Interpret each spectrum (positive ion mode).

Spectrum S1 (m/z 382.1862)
strong (>30%): 105.0706 [C8H9+] 115.0758 [C6H11O2+]
medium (5-30%): 73.0658 [C4H9O+] 116.0792 143.0707
weak (<5%): 59.0503 76.0404 81.0708 87.0450 95.0863 101.0603 106.0739 144.0742 355.0823
Call: Best ion formula, uncertain: C19H28NO7+. (p = 0.63). Retention time: 711 s.

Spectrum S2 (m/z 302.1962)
strong (>30%): 87.0813 [C5H11O+] 109.0654 [C7H9O+] 115.0758 [C6H11O2+] 161.0810 [C7H13O4+]
medium (5-30%): 59.0503 [C3H7O+] 73.0658 [C4H9O+] 83.0864 [C6H11+] 87.0449 [C4H7O2+] 97.1020 [C7H13+] 101.0241 [C4H5O3+] 105.0705 [C8H9+] 129.0552 [C6H9O3+] 143.0705 153.0547 [C8H9O3+]
Call: Likely formula C15H24O5 ([M+NH4]+, ion C15H28NO5+). (p = 0.85). Retention time: 706 s.

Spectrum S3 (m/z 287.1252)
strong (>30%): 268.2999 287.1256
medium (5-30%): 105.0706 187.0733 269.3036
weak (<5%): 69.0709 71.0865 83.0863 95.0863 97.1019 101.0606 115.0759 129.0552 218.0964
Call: Best ion formula, uncertain: C15H20NaO4+. Retention time: 704 s.

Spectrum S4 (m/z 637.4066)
strong (>30%): 227.0835 [C13H11N2O2+] 319.2425 [C24H31+] 337.2529 [C24H33O+] 412.2849 [C26H38NO3+] 413.2883
medium (5-30%): 76.0404 [C2H6NO2+] 101.0605 [C5H9O2+] 158.0814 [C7H12NO3+] 171.1020 [C9H15O3+] 209.1326 [C16H17+] 227.1437 [C16H19O+] 313.2272 [C20H29N2O+] 320.2457 338.2565
Call: Best ion formula, uncertain: C34H57N2O9+. (p = 0.72). Retention time: 712 s.

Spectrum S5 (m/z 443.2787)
strong (>30%): 355.2633 [C24H35O2+ (C3H4O3 lost)]
medium (5-30%): 95.0863 [C7H11+] 100.1129 105.0706 [C8H9+] 107.0863 [C8H11+] 133.1016 [C10H13+] 141.0915 [C8H13O2+] 145.1016 [C11H13+] 147.1174 [C11H15+] 199.1486 [C15H19+] 213.1642 [C16H21+] 245.1542 [C16H21O2+] 247.1695 [C16H23O2+] 356.2668
Call: Best ion formula, uncertain: C27H39O5+. (p = 0.54). Retention time: 715 s.
Candidates for C27H42O7 [M+H-2H2O]+, with the chance of each: 0.23 CC(=O)C(=O)OC1CCC2(C)C(C1)CC(O)C1C2CC(O)C2(C)C(C(C)CCC(=O)O)CCC12; 0.04 COC(=O)CCC(C)C1CCC2C3C(OC=O)CC4CC(O)CCC4(C)C3CC(OC=O)C12C; 0.73 none of these

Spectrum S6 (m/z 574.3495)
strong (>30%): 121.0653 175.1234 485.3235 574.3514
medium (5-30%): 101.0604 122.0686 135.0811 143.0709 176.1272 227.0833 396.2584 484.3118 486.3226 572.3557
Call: Best ion formula, uncertain: C31H53KNO6+. This ion alone may not settle the call. Retention time: 715 s.

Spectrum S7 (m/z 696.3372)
strong (>30%): 337.2527 407.1691 [C20H24N4NaO4+] 424.1831 477.2474 [C25H34N4NaO4+]
medium (5-30%): 209.1298 319.2420 322.2133 [C17H28N3O3+] 394.2439 [C17H33N5NaO4+] 396.1893 412.2858 478.2487 508.2663 [C28H39NNaO6+] 536.2616 [C29H39NNaO7+] 666.3270 [C36H45N5NaO6+ (CH2O lost)]
Call: Likely formula C37H47N5O7 ([M+Na]+, ion C37H47N5NaO7+). Class: Carboxylic acids and derivatives. This ion alone may not settle the call. (p = 0.87). Retention time: 709 s.

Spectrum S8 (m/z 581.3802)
strong (>30%): 319.2422 [C24H31+] 337.2529 412.2848 [C23H40O6+•]
medium (5-30%): 57.0710 [C4H9+] 76.0403 [C2H6NO2+] 89.0606 135.0810 [C9H11O+] 158.0814 [C7H12NO3+] 209.1334 [C16H17+] 227.1432 [C16H19O+] 338.2565 355.2625 413.2874 414.2954 [C30H38O+•]
Call: Best ion formula, uncertain: C31H53N2O8+. This ion alone may not settle the call. (p = 0.77). Retention time: 703 s.

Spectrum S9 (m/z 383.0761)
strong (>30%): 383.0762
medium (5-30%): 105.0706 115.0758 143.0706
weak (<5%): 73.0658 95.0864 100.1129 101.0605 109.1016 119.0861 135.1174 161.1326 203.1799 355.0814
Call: Neutral losses: CO to 355.0814. Fragments with one fitting formula: 161.1326 C12H17+, 135.1174 C10H15+, 119.0861 C9H11+, 109.1016 C8H13+, 105.0706 C8H9+, 101.0605 C5H9O2+, 100.1129 C6H14N+, 95.0864 C7H11+, 73.0658 C4H9O+. Retention time: 706 s.

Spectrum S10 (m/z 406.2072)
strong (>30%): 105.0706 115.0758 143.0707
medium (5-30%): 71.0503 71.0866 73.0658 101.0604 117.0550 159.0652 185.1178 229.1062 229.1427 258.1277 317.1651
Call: Fragments with one fitting formula: 117.0550 C5H9O3+, 115.0758 C6H11O2+, 105.0706 C8H9+, 101.0604 C5H9O2+, 73.0658 C4H9O+, 71.0866 C5H11+, 71.0503 C4H7O+. Retention time: 708 s.

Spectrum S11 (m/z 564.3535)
strong (>30%): 319.2425 337.2530 [C24H33O+] 355.2632 [C24H35O2+] 402.1888 412.2849 [C26H38NO3+]
medium (5-30%): 76.0403 [C2H6NO2+] 158.0816 [C7H12NO3+] 199.1485 [C15H19+] 209.1329 [C16H17+] 213.1643 [C16H21+] 227.1432 [C16H19O+] 338.2562 403.1924 413.2874
Call: Likely formula C31H49NO8 ([M+H]+, ion C31H50NO8+). Class: Steroids and steroid derivatives. (p = 0.86). Retention time: 711 s.

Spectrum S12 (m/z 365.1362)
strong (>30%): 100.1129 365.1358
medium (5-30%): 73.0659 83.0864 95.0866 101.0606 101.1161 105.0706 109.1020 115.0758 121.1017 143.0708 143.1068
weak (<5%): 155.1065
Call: Best ion formula, uncertain: C20H22NaO5+. This ion alone may not settle the call. Retention time: 709 s.

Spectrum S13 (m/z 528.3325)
strong (>30%): 76.0403 [C2H6NO2+] 100.1129 [C6H14N+] 105.0706 [C8H9+] 115.0758 [C6H11O2+] 158.0816 [C7H12NO3+] 209.1334 [C16H17+] 227.1428 [C16H19O+] 319.2421 [C24H31+] 337.2529 [C24H33O+] 338.2568 389.3053 [C25H41O3+] 412.2845 [C26H38NO3+] 469.2915
medium (5-30%): 213.1633
Call: Best ion formula, uncertain: C31H46NO6+. (p = 0.52). Retention time: 707 s.

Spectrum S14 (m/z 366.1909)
strong (>30%): 105.0706 [C8H9+] 129.0551 [C6H9O3+]
medium (5-30%): 106.0738 111.0445 [C6H7O2+] 199.0968 [C10H15O4+]
weak (<5%): 71.0502 83.0500 100.1128 101.0605 112.0480 130.0584 143.0707 209.0812 303.1593
Call: Best ion formula, uncertain: C19H28NO6+. (p = 0.55). Retention time: 714 s.

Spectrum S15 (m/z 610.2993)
strong (>30%): 337.2530 366.1696 394.1611 [C30H20N+] 395.2177 407.1693 [C20H24N4NaO4+] 579.2816 [C32H38N5NaO4+•] 580.2872
medium (5-30%): 159.0654 338.1476 339.1542 408.1727 422.2290 [C22H31N4NaO3+•] 450.2238 [C23H31N4NaO4+•] 499.3062
Call: Likely formula C33H41N5O5 ([M+Na]+, ion C33H41N5NaO5+). This ion alone may not settle the call. (p = 0.85). Retention time: 714 s.

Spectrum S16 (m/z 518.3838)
strong (>30%): 76.0403 [C2H6NO2+] 146.1178 [C7H16NO2+] 319.2424 337.2528 339.2683 [C24H35O+] 414.3011 [C26H40NO3+] 482.3632 [C31H48NO3+ (2 H2O lost)]
medium (5-30%): 209.1331 [C16H17+] 213.1640 [C16H21+] 227.1435 [C16H19O+] 227.1790 [C17H23+] 229.1593 [C16H21O+] 321.2581 338.2560
Call: Best ion formula, uncertain: C31H52NO5+. This scan alone may not settle the call. (p = 0.82). Retention time: 713 s.

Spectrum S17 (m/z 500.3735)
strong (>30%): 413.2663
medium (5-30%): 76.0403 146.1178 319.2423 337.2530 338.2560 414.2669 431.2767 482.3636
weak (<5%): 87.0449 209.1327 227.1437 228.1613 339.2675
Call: Best ion formula, uncertain: C31H50NO4+. Retention time: 713 s.

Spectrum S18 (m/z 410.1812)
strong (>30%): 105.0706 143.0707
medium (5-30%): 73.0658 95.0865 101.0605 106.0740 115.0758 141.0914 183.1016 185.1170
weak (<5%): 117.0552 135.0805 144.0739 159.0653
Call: Formula candidates: C20H28NO8+, score 0.70. Assuming C20H28NO8+: peaks explained: 185.1170 C10H17O3+, 183.1016 C10H15O3+, 159.0653 C7H11O4+, 141.0914 C8H13O2+, 135.0805 C9H11O+, 117.0552 C5H9O3+, 115.0758 C6H11O2+, 105.0706 C8H9+, 101.0605 C5H9O2+, 95.0865 C7H11+, 73.0658 C4H9O+. Retention time: 702 s.

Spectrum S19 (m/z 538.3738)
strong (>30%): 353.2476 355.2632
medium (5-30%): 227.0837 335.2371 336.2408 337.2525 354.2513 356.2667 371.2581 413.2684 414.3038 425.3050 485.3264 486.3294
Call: Composition C30H52NO7+; not identified further. This ion alone may not settle the call. Much of the strong signal is not assigned to this ion. Retention time: 705 s.

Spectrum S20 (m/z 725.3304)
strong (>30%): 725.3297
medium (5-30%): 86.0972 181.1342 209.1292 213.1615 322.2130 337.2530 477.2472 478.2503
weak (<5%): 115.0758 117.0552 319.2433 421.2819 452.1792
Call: Fragments with one fitting formula: 117.0552 C5H9O3+, 115.0758 C6H11O2+, 86.0972 C5H12N+. Retention time: 707 s.

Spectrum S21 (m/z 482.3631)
strong (>30%): 76.0403 [C2H6NO2+] 100.1129 [C6H14N+] 146.1179 [C7H16NO2+] 173.0965 [C12H13O+] 227.0835 319.2426 [C24H31+] 337.2530 [C24H33O+] 357.2790 [C24H37O2+]
medium (5-30%): 105.0707 [C8H9+] 135.0809 [C9H11O+] 209.1333 [C16H17+] 229.0804 338.2569 358.2821
Call: Best ion formula, uncertain: C31H48NO3+. This ion alone may not settle the call. (p = 0.74). Retention time: 712 s.

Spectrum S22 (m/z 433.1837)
strong (>30%): 89.0606 [C4H9O2+] 115.0758 [C6H11O2+] 143.0706 181.0840 [C8H14NaO3+] 433.1827 [C21H30NaO8+ precursor]
medium (5-30%): 69.0709 [C5H9+] 73.0658 [C4H9O+] 101.0605 [C5H9O2+] 105.0706 [C8H9+] 129.0553 [C6H9O3+] 133.0864 [C6H13O3+] 143.1070 [C8H15O2+] 171.1023 [C9H15O3+] 355.2628
Call: Best ion formula, uncertain: C21H30NaO8+. (p = 0.54). Retention time: 710 s.

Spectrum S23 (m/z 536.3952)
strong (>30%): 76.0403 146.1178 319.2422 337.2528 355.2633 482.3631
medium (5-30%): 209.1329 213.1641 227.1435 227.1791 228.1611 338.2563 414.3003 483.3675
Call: Composition C31H54NO6+; not identified further. Retention time: 711 s.

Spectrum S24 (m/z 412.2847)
strong (>30%): 76.0403 [C2H6NO2+] 105.0706 [C8H9+] 115.0758 [C6H11O2+] 143.0707 158.0814 [C7H12NO3+] 319.2421 [C24H31+ (C2H7NO3 lost)] 337.2526 [C24H33O+ (C2H5NO2 lost)] 339.2677 [C24H35O+ (C2H3NO2 lost)] 412.2849 [C26H38NO3+ precursor]
medium (5-30%): 101.0605 [C5H9O2+] 209.1329 [C16H17+] 213.1638 [C16H21+] 227.1432 [C16H19O+] 397.0960
Call: Likely formula C26H41NO5 ([M+H-2H2O]+, ion C26H38NO3+). (p = 0.88). Retention time: 707 s.

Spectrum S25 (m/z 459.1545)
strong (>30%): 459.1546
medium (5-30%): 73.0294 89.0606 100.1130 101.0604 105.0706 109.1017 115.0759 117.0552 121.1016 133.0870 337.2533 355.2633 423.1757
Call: Fragments with one fitting formula: 133.0870 C6H13O3+, 121.1016 C9H13+, 117.0552 C5H9O3+, 115.0759 C6H11O2+, 109.1017 C8H13+, 105.0706 C8H9+, 101.0604 C5H9O2+, 100.1130 C6H14N+, 89.0606 C4H9O2+, 73.0294 C3H5O2+. Retention time: 711 s.

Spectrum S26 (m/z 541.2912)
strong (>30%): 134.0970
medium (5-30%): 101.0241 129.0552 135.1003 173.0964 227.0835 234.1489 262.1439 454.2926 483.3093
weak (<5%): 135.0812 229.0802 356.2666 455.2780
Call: Fragments with one fitting formula: 134.0970 C9H12N+, 129.0552 C6H9O3+, 101.0241 C4H5O3+. Retention time: 708 s.

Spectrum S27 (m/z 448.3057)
strong (>30%): 73.0658 [C4H9O+] 74.0974 [C4H12N+] 76.0403 [C2H6NO2+] 101.0605 [C5H9O2+] 105.0707 [C8H9+] 115.0758 [C6H11O2+] 135.0813 [C9H11O+] 143.0709 209.1339 [C16H17+] 227.1437 [C16H19O+] 319.2428 [C24H31+] 337.2531 [C24H33O+] 412.2851 [C26H38NO3+ (2 H2O lost)]
medium (5-30%): 413.2881
Call: [M+H-H2O]+ of C26H43NO6; a weak lead is glycocholic acid, CC(CCC(=O)NCC(=O)O)C1CCC2C3C(O)CC4CC(O)CCC4(C)C3CC(O)C12C or something close to it. (p = 0.64). Retention time: 708 s.

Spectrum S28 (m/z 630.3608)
strong (>30%): 239.0527 [C9H12NaO6+] 472.3036 [C26H43NNaO5+] 630.3596 [C33H53NNaO9+ precursor]
medium (5-30%): 240.0560 337.2526 413.2662 [C24H38NaO4+] 473.3074 526.3504 [C30H49NNaO5+] 540.3669 [C31H51NNaO5+ (C2H2O4 lost)] 541.3737 542.3441 570.3618
weak (<5%): 227.0827 571.3733
Call: Likely formula C33H53NO9 ([M+Na]+, ion C33H53NNaO9+). This ion alone may not settle the call. (p = 0.75). Retention time: 716 s.

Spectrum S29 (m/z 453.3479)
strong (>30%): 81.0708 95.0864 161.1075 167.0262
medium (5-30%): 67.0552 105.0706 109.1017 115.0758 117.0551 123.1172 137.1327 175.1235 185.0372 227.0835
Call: Fragments with one fitting formula: 161.1075 C10H13N2+, 137.1327 C10H17+, 123.1172 C9H15+, 117.0551 C5H9O3+, 109.1017 C8H13+, 105.0706 C8H9+, 95.0864 C7H11+, 81.0708 C6H9+, 67.0552 C5H7+. Retention time: 702 s.

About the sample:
Sample origin: Fusarium fujikuroi
Instrument: Q Exactive
Run details: treatment: unconditioned medium control; material: culture extract; medium: high-nitrogen ICI medium (60 mM NH4NO3)
Study: Fusarium
